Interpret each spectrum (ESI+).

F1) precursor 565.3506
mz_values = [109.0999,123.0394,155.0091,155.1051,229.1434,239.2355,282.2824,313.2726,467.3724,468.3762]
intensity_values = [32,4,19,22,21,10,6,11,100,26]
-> Mass differences fit H3PO4 to 467.3724. Probably PA 25:1;O, C28H53O9P, as [M+H]+. Eluted at 8.7 min.

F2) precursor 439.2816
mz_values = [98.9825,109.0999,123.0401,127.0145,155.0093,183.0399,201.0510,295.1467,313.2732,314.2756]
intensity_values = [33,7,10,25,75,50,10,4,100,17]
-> Fragments: 313.2732 C19H37O3+, 183.0399 C5H12O5P+, 155.0093 C3H8O5P+, 98.9825 H4O4P+. Tentatively CCCCCCCCCCCCCCCC(=O)OCC(O)COP(=O)(O)OCC or a related isomer (C21H43O7P, [M+H]+). Eluted at 7.9 min.
Chance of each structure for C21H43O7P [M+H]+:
67% CCCCCCCCCCCCCCCC(=O)OCC(O)COP(=O)(O)OCC
7% CCCCCCCCCCCCCCCC(=O)OCC(O)COP(=O)(OC)OC
26% other

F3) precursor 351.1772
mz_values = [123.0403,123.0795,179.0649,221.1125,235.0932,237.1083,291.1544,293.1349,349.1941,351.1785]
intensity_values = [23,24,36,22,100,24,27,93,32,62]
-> Mass differences fit C2H4O2 to 291.1544. Main product ions: 235.0932 C11H16NaO4+, 179.0649 C8H12NaO3+. Likely formula C17H28O6 ([M+Na]+, ion C17H28NaO6+). Eluted at 12.0 min.

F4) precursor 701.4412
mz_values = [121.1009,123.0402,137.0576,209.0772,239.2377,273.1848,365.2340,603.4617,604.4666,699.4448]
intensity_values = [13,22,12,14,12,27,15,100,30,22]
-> Mass differences fit H3PO4 to 603.4617. Fragments with one fitting formula: 121.1009 C9H13+. Eluted at 8.2 min.

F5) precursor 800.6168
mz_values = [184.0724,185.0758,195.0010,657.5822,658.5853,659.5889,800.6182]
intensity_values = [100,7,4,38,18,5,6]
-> The ion is C45H87NO8P+. This scan alone may not settle the call. Eluted at 9.2 min.

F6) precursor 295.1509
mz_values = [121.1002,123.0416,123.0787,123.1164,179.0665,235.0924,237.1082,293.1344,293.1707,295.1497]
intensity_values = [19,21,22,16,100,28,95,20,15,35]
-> Tentative composition C16H23O5+. The call may need more than this one scan. Eluted at 10.3 min.

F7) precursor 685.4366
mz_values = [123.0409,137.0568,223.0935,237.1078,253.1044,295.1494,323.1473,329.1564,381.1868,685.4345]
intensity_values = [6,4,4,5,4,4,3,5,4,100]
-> Tentative composition C42H63NaO4P+. Another ion of the same compound would help confirm this. Eluted at 11.5 min.

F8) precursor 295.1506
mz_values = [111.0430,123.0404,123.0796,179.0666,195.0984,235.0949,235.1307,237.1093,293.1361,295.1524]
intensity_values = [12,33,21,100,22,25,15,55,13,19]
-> Tentative composition C14H24NaO5+. This scan alone may not settle the call. Eluted at 11.9 min.
Chance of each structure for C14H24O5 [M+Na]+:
12% 1,2-bis[(4S)-2,2-dimethyl-1,3-dioxolan-4-yl]but-3-en-2-ol, C=CC(O)(CC1COC(C)(C)O1)C1COC(C)(C)O1
88% other

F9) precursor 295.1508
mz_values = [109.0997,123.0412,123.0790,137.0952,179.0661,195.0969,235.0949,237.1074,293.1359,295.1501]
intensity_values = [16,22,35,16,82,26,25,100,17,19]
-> Tentative composition C14H24NaO5+. This scan alone may not settle the call. Eluted at 11.4 min.
Chance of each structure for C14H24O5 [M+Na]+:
10% 1,2-bis[(4S)-2,2-dimethyl-1,3-dioxolan-4-yl]but-3-en-2-ol, C=CC(O)(CC1COC(C)(C)O1)C1COC(C)(C)O1
90% other

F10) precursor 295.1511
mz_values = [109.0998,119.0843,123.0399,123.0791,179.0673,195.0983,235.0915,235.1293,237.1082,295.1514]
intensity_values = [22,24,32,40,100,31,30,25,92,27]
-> Mass differences fit C2H4O2 to 235.1293. Tentative formulas, best first: C14H24NaO5+, score 0.10. Eluted at 10.8 min.

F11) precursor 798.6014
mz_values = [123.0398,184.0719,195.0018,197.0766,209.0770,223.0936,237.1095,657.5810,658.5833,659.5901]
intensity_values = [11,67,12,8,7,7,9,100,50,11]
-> Mass differences fit C2H8NO4P to 657.5810. Tentative composition C45H85NO8P+. Class: Glycerophospholipids. Eluted at 8.5 min.

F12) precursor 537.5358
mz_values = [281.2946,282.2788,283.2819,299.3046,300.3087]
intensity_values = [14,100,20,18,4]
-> Tentatively N-[2-(hexadecanoylamino)ethyl]hexadecanamide, CCCCCCCCCCCCCCCC(=O)NCCNC(=O)CCCCCCCCCCCCCCC or a related isomer (C34H68N2O2, [M+H]+). Class: Fatty Acyls. Eluted at 11.8 min.
Chance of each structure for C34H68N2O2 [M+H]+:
68% N-[2-(hexadecanoylamino)ethyl]hexadecanamide, CCCCCCCCCCCCCCCC(=O)NCCNC(=O)CCCCCCCCCCCCCCC
32% other

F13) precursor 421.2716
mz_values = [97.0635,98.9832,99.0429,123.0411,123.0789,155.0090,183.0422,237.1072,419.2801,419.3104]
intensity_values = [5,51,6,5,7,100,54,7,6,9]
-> Fragments: 155.0090 C3H8O5P+, 123.0789 C8H11O+, 99.0429 C5H7O2+, 98.9832 H4O4P+, 97.0635 C6H9O+. Tentative composition C21H42O6P+. Eluted at 7.9 min.

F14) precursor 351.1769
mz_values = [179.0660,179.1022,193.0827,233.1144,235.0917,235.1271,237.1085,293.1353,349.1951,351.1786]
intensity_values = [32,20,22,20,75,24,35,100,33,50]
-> Main product ions: 235.0917 C11H16NaO4+, 179.0660 C8H12NaO3+. Likely formula C17H28O6 ([M+Na]+, ion C17H28NaO6+). Eluted at 11.4 min.

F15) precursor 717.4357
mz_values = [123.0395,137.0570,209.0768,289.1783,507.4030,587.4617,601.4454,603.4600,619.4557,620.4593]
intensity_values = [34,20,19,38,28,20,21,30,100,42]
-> Mass differences fit H3PO4 to 619.4557. Eluted at 8.4 min.

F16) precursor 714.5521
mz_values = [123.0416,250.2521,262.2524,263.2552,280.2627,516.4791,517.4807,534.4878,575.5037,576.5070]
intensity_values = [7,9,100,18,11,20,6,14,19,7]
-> Mass differences fit C6H12O6 to 534.4878. A weak lead: HexCer 34:2;O3, C40H75NO9, [M+H]+. Eluted at 9.8 min.

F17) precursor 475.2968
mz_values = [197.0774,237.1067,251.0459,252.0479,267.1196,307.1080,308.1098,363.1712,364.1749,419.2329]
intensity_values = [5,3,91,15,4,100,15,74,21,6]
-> Assigned ions: 363.1712 C20H28O4P+, 307.1080 C16H20O4P+. Likely formula C28H43O4P ([M+H]+, ion C28H44O4P+). Eluted at 8.3 min.
Chance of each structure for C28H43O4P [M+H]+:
30% bis(2,4-ditert-butylphenyl) hydrogen phosphate, CC(C)(C)c1ccc(OP(=O)(O)Oc2ccc(C(C)(C)C)cc2C(C)(C)C)c(C(C)(C)C)c1
7% bis(2,6-ditert-butylphenyl) hydrogen phosphate, CC(C)(C)c1cccc(C(C)(C)C)c1OP(=O)(O)Oc1c(C(C)(C)C)cccc1C(C)(C)C
4% CC(C)(C)CC(C)(C)c1ccc(OP(=O)(O)Oc2ccc(C(C)(C)CC(C)(C)C)cc2)cc1
3% bis(3,5-ditert-butylphenyl) hydrogen phosphate, CC(C)(C)c1cc(OP(=O)(O)Oc2cc(C(C)(C)C)cc(C(C)(C)C)c2)cc(C(C)(C)C)c1
56% other

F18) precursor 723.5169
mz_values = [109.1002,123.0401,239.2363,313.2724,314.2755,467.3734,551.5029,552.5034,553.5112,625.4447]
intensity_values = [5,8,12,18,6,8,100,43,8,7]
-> Fragments: 551.5029 C35H67O4+, 467.3734 C28H51O5+, 313.2724 C19H37O3+, 239.2363 C16H31O+. Tentative composition C38H76O10P+. Eluted at 8.9 min.

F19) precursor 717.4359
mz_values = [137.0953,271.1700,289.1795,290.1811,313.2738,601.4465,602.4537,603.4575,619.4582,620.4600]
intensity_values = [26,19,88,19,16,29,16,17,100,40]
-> Mass differences fit H3PO4 to 619.4582. Eluted at 8.6 min.

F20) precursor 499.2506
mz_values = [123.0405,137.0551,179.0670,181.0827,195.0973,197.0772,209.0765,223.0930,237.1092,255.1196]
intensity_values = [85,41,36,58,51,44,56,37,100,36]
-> Tentative composition C23H40NaO10+. Another ion of the same compound would help confirm this. Eluted at 12.1 min.

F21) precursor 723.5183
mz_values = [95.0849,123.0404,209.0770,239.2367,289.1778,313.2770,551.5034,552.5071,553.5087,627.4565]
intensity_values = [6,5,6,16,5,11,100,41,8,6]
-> Tentative composition C38H76O10P+. Eluted at 8.8 min.

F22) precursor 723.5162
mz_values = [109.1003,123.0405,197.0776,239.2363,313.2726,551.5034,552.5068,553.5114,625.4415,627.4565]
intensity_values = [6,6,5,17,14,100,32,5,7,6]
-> Tentative composition C38H76O10P+. Eluted at 8.9 min.

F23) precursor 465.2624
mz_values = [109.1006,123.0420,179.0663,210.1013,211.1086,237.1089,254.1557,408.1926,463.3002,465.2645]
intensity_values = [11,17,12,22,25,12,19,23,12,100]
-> Not annotated. Eluted at 10.7 min.

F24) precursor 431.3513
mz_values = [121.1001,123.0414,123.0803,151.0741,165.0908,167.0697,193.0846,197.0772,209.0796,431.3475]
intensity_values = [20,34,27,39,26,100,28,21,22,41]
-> Tentative composition C28H47O3+. Eluted at 10.3 min.

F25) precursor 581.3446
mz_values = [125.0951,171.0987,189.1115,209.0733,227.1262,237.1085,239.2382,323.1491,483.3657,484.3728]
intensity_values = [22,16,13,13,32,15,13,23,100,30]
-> Mass differences fit H3PO4 to 483.3657. Probably PA 25:1;O2, C28H53O10P, as [M+H]+. Eluted at 8.1 min.

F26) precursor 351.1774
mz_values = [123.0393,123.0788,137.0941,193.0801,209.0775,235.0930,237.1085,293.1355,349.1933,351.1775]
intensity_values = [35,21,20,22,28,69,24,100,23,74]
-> Likely formula C17H28O6 ([M+Na]+, ion C17H28NaO6+). Eluted at 10.9 min.

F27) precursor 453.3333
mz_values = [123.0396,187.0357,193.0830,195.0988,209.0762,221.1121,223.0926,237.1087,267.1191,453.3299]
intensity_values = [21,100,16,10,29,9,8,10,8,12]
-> Tentative composition C28H46NaO3+. Eluted at 10.3 min.
Chance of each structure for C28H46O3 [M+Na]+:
11% Cc1cc(O)c(C=O)c2c1OC(C)(CCCC(C)CCCC(C)CCCC(C)C)CC2
6% CC(=CCC1=C(O)C(C)=C(C)C(=O)C1=O)CCCC(C)CCCC(C)CCCC(C)C
5% Cc1c(O)cc2c(c1C)OC(C)(CCCC(C)CCCC(C)CCCC(C)C)CC2=O
5% CC(=O)c1c(O)ccc2c1OC(C)(CCCC(C)CCCC(C)CCCC(C)C)CC2
5% Cc1c(O)cc2c(c1C=O)OC(C)(CCCC(C)CCCC(C)CCCC(C)C)CC2
68% other

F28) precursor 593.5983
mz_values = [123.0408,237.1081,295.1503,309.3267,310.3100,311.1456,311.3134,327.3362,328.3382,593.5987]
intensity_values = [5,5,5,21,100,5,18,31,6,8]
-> [M+H]+ of C38H76N2O2; probably CCCCCCCCCCCCCCCCCC(=O)NCCNC(=O)CCCCCCCCCCCCCCCCC or a near isomer. Class: Fatty Acyls. Eluted at 11.4 min.
Chance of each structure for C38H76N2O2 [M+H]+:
72% CCCCCCCCCCCCCCCCCC(=O)NCCNC(=O)CCCCCCCCCCCCCCCCC
28% other

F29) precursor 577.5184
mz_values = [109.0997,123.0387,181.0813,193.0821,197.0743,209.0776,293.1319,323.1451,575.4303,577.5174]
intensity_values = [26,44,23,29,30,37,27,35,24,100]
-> The ion is C37H69O4+. This scan alone may not settle the call. Eluted at 10.1 min.

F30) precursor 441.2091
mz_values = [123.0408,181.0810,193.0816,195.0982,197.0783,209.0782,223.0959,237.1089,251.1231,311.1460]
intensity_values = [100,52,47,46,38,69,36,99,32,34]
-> Tentative formulas, best first: C20H34NaO9+, score 0.11. Eluted at 12.1 min.

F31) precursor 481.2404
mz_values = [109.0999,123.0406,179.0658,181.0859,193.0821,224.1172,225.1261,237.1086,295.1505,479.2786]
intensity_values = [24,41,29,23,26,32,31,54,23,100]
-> No confident match or formula. Eluted at 10.8 min.

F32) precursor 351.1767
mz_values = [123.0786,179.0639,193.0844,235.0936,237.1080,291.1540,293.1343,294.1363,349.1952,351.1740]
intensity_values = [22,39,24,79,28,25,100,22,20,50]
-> Mass differences fit C2H4O2 to 291.1540. Peaks explained: 235.0936 C11H16NaO4+, 193.0844 C11H13O3+. Likely formula C17H28O6 ([M+Na]+, ion C17H28NaO6+). Eluted at 11.4 min.

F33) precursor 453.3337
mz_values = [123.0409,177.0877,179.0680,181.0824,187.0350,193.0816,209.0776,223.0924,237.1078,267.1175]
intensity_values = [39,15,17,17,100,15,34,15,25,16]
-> Fragments: 193.0816 C9H14NaO3+, 187.0350 C9H8NaO3+. Tentative composition C28H46NaO3+. Eluted at 10.3 min.
Chance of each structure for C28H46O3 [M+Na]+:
11% Cc1cc(O)c(C=O)c2c1OC(C)(CCCC(C)CCCC(C)CCCC(C)C)CC2
6% CC(=CCC1=C(O)C(C)=C(C)C(=O)C1=O)CCCC(C)CCCC(C)CCCC(C)C
5% Cc1c(O)cc2c(c1C)OC(C)(CCCC(C)CCCC(C)CCCC(C)C)CC2=O
5% CC(=O)c1c(O)ccc2c1OC(C)(CCCC(C)CCCC(C)CCCC(C)C)CC2
5% Cc1c(O)cc2c(c1C=O)OC(C)(CCCC(C)CCCC(C)CCCC(C)C)CC2
68% other

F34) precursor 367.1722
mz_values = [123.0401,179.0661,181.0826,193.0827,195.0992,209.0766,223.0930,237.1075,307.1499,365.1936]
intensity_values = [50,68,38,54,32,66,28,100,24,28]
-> Mass differences fit C2H4O2 to 307.1499. Tentative composition C17H28NaO7+. The call may need more than this one scan. Eluted at 12.1 min.

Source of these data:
Source given for the study: food metagenome
Instrument: maXis
Preparation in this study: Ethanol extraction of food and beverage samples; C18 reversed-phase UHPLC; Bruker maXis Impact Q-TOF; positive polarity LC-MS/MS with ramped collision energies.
Sample metadata: method: C18 RP-UHPLC, Bruker maXis Impact Q-TOF, positive mode LC-MS/MS; extract: ethanol; material: food and beverage
Title: Global Foodomics dataset 3500
Accession: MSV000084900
